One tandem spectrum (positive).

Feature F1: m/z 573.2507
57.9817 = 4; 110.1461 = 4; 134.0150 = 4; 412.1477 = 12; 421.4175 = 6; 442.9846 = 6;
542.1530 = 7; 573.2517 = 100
Tentative composition C27H41O13+. This scan alone may not settle the call. Eluted at 5.3 min.

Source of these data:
Organism: Clivia miniata
Instrument: Orbitrap Fusion
Study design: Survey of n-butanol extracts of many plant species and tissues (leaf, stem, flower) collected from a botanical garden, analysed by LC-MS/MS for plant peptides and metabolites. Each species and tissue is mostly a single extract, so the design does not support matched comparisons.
Run details: material: stem; setting: botanical garden, adult live plants
Data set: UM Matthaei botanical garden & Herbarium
Keywords: Plant peptides
